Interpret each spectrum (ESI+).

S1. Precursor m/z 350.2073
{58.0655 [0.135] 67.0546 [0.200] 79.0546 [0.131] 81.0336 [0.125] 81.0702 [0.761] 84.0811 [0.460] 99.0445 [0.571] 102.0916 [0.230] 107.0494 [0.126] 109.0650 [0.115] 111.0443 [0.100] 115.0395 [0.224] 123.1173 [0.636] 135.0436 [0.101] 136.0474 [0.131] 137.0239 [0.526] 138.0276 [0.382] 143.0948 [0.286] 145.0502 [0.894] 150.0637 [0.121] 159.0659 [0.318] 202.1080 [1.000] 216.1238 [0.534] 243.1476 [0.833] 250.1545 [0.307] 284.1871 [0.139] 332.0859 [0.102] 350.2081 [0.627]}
Ion formula probably C18H28N3O4+. This scan alone may not settle the call. (p = 0.61). It comes off at 4.0 min.
Structure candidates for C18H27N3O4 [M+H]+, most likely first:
0.38 Ile-Ala-Phe, CCC(C)C(N)C(=O)NC(C)C(=O)NC(Cc1ccccc1)C(=O)O
0.03 Leu-Ala-Phe, CC(C)CC(N)C(=O)NC(C)C(=O)NC(Cc1ccccc1)C(=O)O
0.59 not listed
Assigned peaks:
m/z 58.0655 C3H8N+
m/z 67.0546 C5H7+
m/z 79.0546 C6H7+
m/z 81.0336 C5H5O+
m/z 81.0702 C6H9+
m/z 84.0811 C5H10N+
m/z 99.0445 C5H7O2+
m/z 102.0916 C5H12NO+
m/z 107.0494 C7H7O+
m/z 109.0650 C7H9O+
m/z 111.0443 C6H7O2+
m/z 115.0395 C5H7O3+
m/z 123.1173 C9H15+
m/z 137.0239 C7H5O3+
m/z 145.0502 C6H9O4+
m/z 159.0659 C7H11O4+
m/z 202.1080 C9H16NO4+
m/z 216.1238 C10H18NO4+
m/z 284.1871 C15H26NO4+ (C3H2N2 lost)
m/z 350.2081 C18H28N3O4+ precursor

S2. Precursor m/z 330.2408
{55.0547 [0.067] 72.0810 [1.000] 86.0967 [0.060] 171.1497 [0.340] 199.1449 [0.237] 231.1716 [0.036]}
Ion C16H32N3O4+, likely [M+H]+ of C16H31N3O4; structure open. (p = 0.99). It comes off at 4.0 min.
Structure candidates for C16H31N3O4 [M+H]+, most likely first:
0.29 Val-Val-Leu, CC(C)CC(NC(=O)C(NC(=O)C(N)C(C)C)C(C)C)C(=O)O
0.18 Val-Val-Ile, CCC(C)C(NC(=O)C(NC(=O)C(N)C(C)C)C(C)C)C(=O)O
0.53 not listed
Assigned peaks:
m/z 55.0547 C4H7+
m/z 72.0810 C4H10N+
m/z 86.0967 C5H12N+
m/z 171.1497 C9H19N2O+
m/z 199.1449 C10H19N2O2+

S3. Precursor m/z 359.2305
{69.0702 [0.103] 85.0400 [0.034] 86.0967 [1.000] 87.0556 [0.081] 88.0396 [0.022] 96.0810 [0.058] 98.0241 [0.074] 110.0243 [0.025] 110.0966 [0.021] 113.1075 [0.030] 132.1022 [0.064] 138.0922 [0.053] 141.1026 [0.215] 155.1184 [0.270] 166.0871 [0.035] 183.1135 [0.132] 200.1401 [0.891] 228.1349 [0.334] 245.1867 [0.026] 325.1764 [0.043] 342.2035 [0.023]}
Tentatively Asn-Leu-Ile, CCC(C)C(NC(=O)C(CC(C)C)NC(=O)C(N)CC(N)=O)C(=O)O or a related isomer (C16H30N4O5, [M+H]+). (p = 0.52). It comes off at 4.0 min.
Assigned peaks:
m/z 69.0702 C5H9+
m/z 86.0967 C5H12N+
m/z 87.0556 C3H7N2O+
m/z 96.0810 C6H10N+
m/z 98.0241 C4H4NO2+
m/z 132.1022 C6H14NO2+
m/z 138.0922 C8H12NO+
m/z 141.1026 C7H13N2O+
m/z 155.1184 C8H15N2O+
m/z 183.1135 C9H15N2O2+
m/z 200.1401 C9H18N3O2+
m/z 228.1349 C10H18N3O3+

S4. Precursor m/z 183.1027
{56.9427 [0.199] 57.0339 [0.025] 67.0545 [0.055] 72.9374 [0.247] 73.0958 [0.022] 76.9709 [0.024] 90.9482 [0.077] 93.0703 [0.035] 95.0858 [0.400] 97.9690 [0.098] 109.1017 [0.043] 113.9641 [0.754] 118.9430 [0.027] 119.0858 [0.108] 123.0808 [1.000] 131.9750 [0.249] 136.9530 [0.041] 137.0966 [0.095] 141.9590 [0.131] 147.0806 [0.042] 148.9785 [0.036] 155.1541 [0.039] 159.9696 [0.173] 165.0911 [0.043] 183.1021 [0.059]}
Ion C10H15O3+, likely [M+H]+ of C10H14O3; structure open. Much of the strong signal is not assigned to this ion. It comes off at 4.1 min.

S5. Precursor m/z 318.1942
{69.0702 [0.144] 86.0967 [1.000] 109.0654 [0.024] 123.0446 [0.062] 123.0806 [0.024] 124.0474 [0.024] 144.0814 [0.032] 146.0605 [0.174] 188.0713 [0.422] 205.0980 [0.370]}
Fragments with one fitting formula: 86.0967 C5H12N+, 69.0702 C5H9+. No confident formula. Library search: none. It comes off at 4.1 min.

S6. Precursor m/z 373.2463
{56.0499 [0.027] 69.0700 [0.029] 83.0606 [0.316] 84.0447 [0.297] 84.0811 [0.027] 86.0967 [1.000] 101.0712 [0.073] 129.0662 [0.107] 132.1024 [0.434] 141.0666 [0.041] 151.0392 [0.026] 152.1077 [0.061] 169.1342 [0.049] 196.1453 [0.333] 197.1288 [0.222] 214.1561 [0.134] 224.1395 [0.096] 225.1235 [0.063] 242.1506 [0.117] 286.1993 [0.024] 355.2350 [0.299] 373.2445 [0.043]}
Tentatively Gln-Leu-Ile, CCC(C)C(NC(=O)C(CC(C)C)NC(=O)C(N)CCC(N)=O)C(=O)O or a related isomer (C17H32N4O5, [M+H]+). (p = 0.52). It comes off at 4.1 min.
Structure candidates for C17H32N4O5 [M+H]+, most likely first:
0.08 Gln-Ile-Leu, CCC(C)C(NC(=O)C(N)CCC(N)=O)C(=O)NC(CC(C)C)C(=O)O
0.05 Gln-Leu-Ile, CCC(C)C(NC(=O)C(CC(C)C)NC(=O)C(N)CCC(N)=O)C(=O)O
0.05 Gln-Leu-Leu, CC(C)CC(NC(=O)C(CC(C)C)NC(=O)C(N)CCC(N)=O)C(=O)O
0.82 not listed
Assigned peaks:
m/z 83.0606 C4H7N2+
m/z 84.0447 C4H6NO+
m/z 86.0967 C5H12N+
m/z 101.0712 C4H9N2O+
m/z 129.0662 C5H9N2O2+
m/z 132.1024 C6H14NO2+
m/z 141.0666 C6H9N2O2+
m/z 152.1077 C9H14NO+
m/z 169.1342 C9H17N2O+
m/z 196.1453 C10H18N3O+
m/z 197.1288 C10H17N2O2+
m/z 214.1561 C10H20N3O2+
m/z 224.1395 C11H18N3O2+
m/z 225.1235 C11H17N2O3+
m/z 242.1506 C11H20N3O3+
m/z 355.2350 C17H31N4O4+ (H2O lost)
m/z 373.2445 C17H33N4O5+ precursor

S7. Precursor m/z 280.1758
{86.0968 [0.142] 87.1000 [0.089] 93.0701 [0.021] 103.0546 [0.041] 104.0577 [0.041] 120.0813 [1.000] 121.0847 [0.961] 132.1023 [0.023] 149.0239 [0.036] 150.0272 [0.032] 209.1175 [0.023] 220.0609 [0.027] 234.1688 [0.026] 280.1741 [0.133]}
Tentatively H-Ile-Phe, CCC(C)C(N)C(=O)NC(Cc1ccccc1)C(=O)O or a related isomer (C15H22N2O3, [M+H]+). Class: Carboxylic acids and derivatives. The selected precursor is its M+1 isotope peak. (p = 0.66). It comes off at 4.1 min.

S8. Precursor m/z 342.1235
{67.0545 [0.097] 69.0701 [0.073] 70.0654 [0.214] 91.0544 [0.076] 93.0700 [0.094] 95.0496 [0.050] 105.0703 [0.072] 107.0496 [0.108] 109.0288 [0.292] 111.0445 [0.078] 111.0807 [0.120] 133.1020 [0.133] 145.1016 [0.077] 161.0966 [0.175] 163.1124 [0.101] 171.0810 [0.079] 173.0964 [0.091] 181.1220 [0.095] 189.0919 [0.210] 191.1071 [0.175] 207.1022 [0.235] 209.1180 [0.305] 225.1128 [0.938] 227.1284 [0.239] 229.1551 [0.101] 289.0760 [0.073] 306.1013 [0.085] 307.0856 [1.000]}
Ion formula probably C12H24NO8S+. Much of the strong signal is not assigned to this ion. It comes off at 4.1 min.

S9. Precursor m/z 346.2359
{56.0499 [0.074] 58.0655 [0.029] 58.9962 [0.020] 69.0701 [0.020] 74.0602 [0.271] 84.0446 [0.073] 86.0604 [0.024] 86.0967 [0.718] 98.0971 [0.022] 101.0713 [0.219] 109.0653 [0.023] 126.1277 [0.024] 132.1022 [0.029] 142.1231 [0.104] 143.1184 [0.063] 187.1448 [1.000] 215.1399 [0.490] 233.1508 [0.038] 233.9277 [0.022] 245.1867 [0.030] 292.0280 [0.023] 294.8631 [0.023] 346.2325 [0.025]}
Tentatively Thr-Leu-Ile, CCC(C)C(NC(=O)C(CC(C)C)NC(=O)C(N)C(C)O)C(=O)O or a related isomer (C16H31N3O5, [M+H]+). Class: Polypeptides. (p = 0.52). It comes off at 4.1 min.
Structure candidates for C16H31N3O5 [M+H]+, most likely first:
0.13 Thr-Ile-Ile, CCC(C)C(NC(=O)C(NC(=O)C(N)C(C)O)C(C)CC)C(=O)O
0.07 Thr-Ile-Leu, CCC(C)C(NC(=O)C(N)C(C)O)C(=O)NC(CC(C)C)C(=O)O
0.05 Thr-Leu-Ile, CCC(C)C(NC(=O)C(CC(C)C)NC(=O)C(N)C(C)O)C(=O)O
0.75 not listed
Assigned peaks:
m/z 56.0499 C3H6N+
m/z 74.0602 C3H8NO+
m/z 84.0446 C4H6NO+
m/z 86.0967 C5H12N+
m/z 101.0713 C4H9N2O+
m/z 142.1231 C8H16NO+
m/z 143.1184 C7H15N2O+
m/z 187.1448 C9H19N2O2+
m/z 215.1399 C10H19N2O3+
m/z 346.2325 C16H32N3O5+ precursor

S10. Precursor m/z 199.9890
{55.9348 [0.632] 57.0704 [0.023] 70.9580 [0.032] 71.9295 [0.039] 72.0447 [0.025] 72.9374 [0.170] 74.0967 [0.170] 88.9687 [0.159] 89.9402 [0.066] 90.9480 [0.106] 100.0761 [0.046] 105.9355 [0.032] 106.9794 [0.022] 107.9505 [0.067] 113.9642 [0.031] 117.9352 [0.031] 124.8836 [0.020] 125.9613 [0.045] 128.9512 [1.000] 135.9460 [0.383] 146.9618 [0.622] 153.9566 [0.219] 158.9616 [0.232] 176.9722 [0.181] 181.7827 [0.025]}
Reads as inorganic or metal-containing ion. (p = 0.80). It comes off at 4.1 min.

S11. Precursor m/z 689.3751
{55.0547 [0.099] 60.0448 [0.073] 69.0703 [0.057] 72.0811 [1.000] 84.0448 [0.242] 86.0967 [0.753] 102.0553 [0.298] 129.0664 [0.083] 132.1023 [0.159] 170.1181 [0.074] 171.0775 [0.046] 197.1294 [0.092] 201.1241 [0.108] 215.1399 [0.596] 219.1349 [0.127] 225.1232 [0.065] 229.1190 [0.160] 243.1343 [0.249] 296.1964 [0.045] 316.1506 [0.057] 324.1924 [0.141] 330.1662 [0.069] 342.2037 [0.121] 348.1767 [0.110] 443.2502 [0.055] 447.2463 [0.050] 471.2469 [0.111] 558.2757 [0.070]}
Ion C30H53N6O12+, likely [M+H]+ of C30H52N6O12; structure open. Class: Carboxylic acids and derivatives. (p = 0.89). It comes off at 4.2 min.
Assigned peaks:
m/z 55.0547 C4H7+
m/z 60.0448 C2H6NO+
m/z 69.0703 C5H9+
m/z 72.0811 C4H10N+
m/z 84.0448 C4H6NO+
m/z 86.0967 C5H12N+
m/z 102.0553 C4H8NO2+
m/z 129.0664 C5H9N2O2+
m/z 132.1023 C6H14NO2+
m/z 170.1181 C9H16NO2+
m/z 171.0775 C7H11N2O3+
m/z 197.1294 C10H17N2O2+
m/z 201.1241 C9H17N2O3+
m/z 215.1399 C10H19N2O3+
m/z 229.1190 C10H17N2O4+
m/z 243.1343 C11H19N2O4+
m/z 316.1506 C13H22N3O6+
m/z 324.1924 C16H26N3O4+
m/z 330.1662 C14H24N3O6+
m/z 342.2037 C16H28N3O5+

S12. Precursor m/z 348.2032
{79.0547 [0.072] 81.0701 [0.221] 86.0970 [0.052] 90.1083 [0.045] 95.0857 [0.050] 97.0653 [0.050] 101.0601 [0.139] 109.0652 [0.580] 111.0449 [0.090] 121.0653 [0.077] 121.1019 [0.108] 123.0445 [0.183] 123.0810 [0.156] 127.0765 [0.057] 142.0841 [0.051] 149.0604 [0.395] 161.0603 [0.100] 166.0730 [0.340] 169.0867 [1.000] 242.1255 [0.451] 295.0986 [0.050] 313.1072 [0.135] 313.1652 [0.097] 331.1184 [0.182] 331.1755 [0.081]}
Ion formula probably C16H30NO7+. (p = 0.72). It comes off at 4.2 min.
Assigned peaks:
m/z 79.0547 C6H7+
m/z 81.0701 C6H9+
m/z 95.0857 C7H11+
m/z 97.0653 C6H9O+
m/z 101.0601 C5H9O2+
m/z 109.0652 C7H9O+
m/z 111.0449 C6H7O2+
m/z 121.0653 C8H9O+
m/z 121.1019 C9H13+
m/z 123.0445 C7H7O2+
m/z 123.0810 C8H11O+
m/z 127.0765 C7H11O2+
m/z 149.0604 C9H9O2+
m/z 161.0603 C10H9O2+
m/z 169.0867 C9H13O3+
m/z 242.1255 C8H20NO7+
m/z 313.1652 C16H25O6+ (H2O + NH3 lost)
m/z 331.1755 C16H27O7+ (NH3 lost)

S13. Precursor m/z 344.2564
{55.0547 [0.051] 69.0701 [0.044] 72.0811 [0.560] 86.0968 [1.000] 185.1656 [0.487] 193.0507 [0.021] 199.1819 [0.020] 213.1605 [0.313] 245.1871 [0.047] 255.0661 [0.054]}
Tentatively Val-Leu-Ile, CCC(C)C(NC(=O)C(CC(C)C)NC(=O)C(N)C(C)C)C(=O)O or a related isomer (C17H33N3O4, [M+H]+). (p = 0.52). It comes off at 4.2 min.
Structure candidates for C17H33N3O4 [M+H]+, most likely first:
0.06 Val-Ile-Ile, CCC(C)C(NC(=O)C(NC(=O)C(N)C(C)C)C(C)CC)C(=O)O
0.04 Val-Ile-Leu, CCC(C)C(NC(=O)C(N)C(C)C)C(=O)NC(CC(C)C)C(=O)O
0.03 Val-Leu-Ile, CCC(C)C(NC(=O)C(CC(C)C)NC(=O)C(N)C(C)C)C(=O)O
0.87 not listed
Assigned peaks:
m/z 55.0547 C4H7+
m/z 69.0701 C5H9+
m/z 72.0811 C4H10N+
m/z 86.0968 C5H12N+
m/z 185.1656 C10H21N2O+
m/z 213.1605 C11H21N2O2+
m/z 245.1871 C12H25N2O3+ (C5H9NO lost)

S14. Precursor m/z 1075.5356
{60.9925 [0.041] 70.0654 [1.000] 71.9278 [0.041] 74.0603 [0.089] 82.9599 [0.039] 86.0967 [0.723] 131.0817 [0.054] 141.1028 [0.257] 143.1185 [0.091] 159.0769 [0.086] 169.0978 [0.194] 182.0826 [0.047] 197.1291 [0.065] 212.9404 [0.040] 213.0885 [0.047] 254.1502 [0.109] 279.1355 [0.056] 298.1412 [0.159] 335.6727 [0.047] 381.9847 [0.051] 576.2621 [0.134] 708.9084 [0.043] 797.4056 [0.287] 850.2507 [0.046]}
Ion C49H75N10O17+, likely [M+H]+ of C49H74N10O17; structure open. (p = 0.72). It comes off at 4.2 min.
Assigned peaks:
m/z 60.9925 CHO3+
m/z 70.0654 C4H8N+
m/z 74.0603 C3H8NO+
m/z 86.0967 C5H12N+
m/z 131.0817 C5H11N2O2+
m/z 141.1028 C7H13N2O+
m/z 143.1185 C7H15N2O+
m/z 159.0769 C6H11N2O3+
m/z 169.0978 C8H13N2O2+
m/z 182.0826 C9H12NO3+
m/z 197.1291 C10H17N2O2+
m/z 254.1502 C12H20N3O3+

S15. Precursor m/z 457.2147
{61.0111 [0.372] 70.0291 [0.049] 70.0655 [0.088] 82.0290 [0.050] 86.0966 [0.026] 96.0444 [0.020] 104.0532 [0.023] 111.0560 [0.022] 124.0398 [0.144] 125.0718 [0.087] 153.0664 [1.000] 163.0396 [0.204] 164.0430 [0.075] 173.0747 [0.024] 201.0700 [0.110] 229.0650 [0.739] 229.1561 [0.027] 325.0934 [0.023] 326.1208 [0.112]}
Fragments with one fitting formula: 125.0718 C6H9N2O+, 124.0398 C6H6NO2+, 70.0655 C4H8N+. No confident formula. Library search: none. It comes off at 4.2 min.

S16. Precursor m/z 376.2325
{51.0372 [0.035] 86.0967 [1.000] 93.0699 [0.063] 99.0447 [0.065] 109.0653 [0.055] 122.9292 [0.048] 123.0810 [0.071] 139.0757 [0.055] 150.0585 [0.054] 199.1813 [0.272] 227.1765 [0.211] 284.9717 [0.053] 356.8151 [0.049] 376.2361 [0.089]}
Fragments with one fitting formula: 123.0810 C8H11O+, 109.0653 C7H9O+, 99.0447 C5H7O2+, 93.0699 C7H9+, 86.0967 C5H12N+. Formula candidates: C22H34NO2S+ 0.12. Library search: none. It comes off at 4.3 min.

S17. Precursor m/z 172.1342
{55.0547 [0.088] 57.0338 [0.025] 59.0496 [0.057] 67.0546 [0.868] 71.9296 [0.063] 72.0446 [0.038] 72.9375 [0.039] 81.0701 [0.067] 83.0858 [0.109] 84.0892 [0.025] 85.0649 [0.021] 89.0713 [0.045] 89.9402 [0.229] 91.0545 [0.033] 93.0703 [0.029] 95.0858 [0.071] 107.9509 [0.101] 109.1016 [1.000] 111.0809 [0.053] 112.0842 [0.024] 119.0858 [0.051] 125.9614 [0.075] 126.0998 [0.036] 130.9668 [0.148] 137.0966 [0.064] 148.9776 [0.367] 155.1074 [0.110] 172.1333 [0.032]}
Ion C9H18NO2+, likely [M+NH4]+ of C9H14O2; structure open. (p = 0.89). It comes off at 4.3 min.
Assigned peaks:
m/z 55.0547 C4H7+
m/z 59.0496 C3H7O+
m/z 67.0546 C5H7+
m/z 81.0701 C6H9+ (C3H9NO2 lost)
m/z 83.0858 C6H11+ (C3H7NO2 lost)
m/z 95.0858 C7H11+ (C2H7NO2 lost)
m/z 109.1016 C8H13+ (CH5NO2 lost)
m/z 111.0809 C7H11O+ (C2H7NO lost)
m/z 119.0858 C9H11+ (2 H2O + NH3 lost)
m/z 137.0966 C9H13O+ (H2O + NH3 lost)
m/z 155.1074 C9H15O2+ (NH3 lost)
m/z 172.1333 C9H18NO2+ precursor

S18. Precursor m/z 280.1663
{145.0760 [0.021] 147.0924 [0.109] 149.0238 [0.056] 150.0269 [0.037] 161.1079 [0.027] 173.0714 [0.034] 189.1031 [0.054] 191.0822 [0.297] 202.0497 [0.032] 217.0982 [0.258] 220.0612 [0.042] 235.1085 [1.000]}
Ion formula probably C14H22N3O3+. (p = 0.86). It comes off at 4.3 min.
Assigned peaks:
m/z 147.0924 C9H11N2+
m/z 149.0238 C8H5O3+
m/z 189.1031 C11H13N2O+ (C3H9NO2 lost)
m/z 191.0822 C10H11N2O2+ (C4H11NO lost)
m/z 217.0982 C12H13N2O2+ (C2H9NO lost)
m/z 235.1085 C12H15N2O3+ (C2H7N lost)

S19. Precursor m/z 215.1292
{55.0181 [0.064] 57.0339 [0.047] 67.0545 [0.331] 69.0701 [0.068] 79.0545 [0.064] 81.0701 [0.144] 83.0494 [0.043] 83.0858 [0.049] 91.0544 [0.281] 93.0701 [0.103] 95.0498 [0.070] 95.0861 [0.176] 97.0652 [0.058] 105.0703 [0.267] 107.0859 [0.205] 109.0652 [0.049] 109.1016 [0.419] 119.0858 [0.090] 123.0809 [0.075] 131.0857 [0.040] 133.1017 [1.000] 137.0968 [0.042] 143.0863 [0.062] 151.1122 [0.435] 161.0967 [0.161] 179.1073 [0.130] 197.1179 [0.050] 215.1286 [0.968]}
A weak lead: FA 11:2;O2, C11H18O4, [M+H]+. (p = 0.59). It comes off at 4.3 min.
Assigned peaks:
m/z 55.0181 C3H3O+
m/z 57.0339 C3H5O+
m/z 67.0545 C5H7+
m/z 69.0701 C5H9+
m/z 79.0545 C6H7+
m/z 81.0701 C6H9+
m/z 83.0494 C5H7O+
m/z 83.0858 C6H11+
m/z 91.0544 C7H7+
m/z 93.0701 C7H9+
m/z 95.0498 C6H7O+
m/z 95.0861 C7H11+
m/z 97.0652 C6H9O+
m/z 105.0703 C8H9+
m/z 107.0859 C8H11+
m/z 109.0652 C7H9O+
m/z 109.1016 C8H13+
m/z 119.0858 C9H11+ (C2H8O4 lost)
m/z 123.0809 C8H11O+ (C3H8O3 lost)
m/z 131.0857 C10H11+ (CH8O4 lost)
m/z 133.1017 C10H13+ (CH6O4 lost)
m/z 137.0968 C9H13O+ (C2H6O3 lost)
m/z 143.0863 C11H11+ (H8O4 lost)
m/z 151.1122 C10H15O+ (CH2O2 + H2O lost)
m/z 161.0967 C11H13O+ (3 H2O lost)
m/z 179.1073 C11H15O2+ (2 H2O lost)
m/z 197.1179 C11H17O3+ (H2O lost)
m/z 215.1286 C11H19O4+ precursor

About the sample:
Source: Mus musculus
MS platform: Q Exactive
Title: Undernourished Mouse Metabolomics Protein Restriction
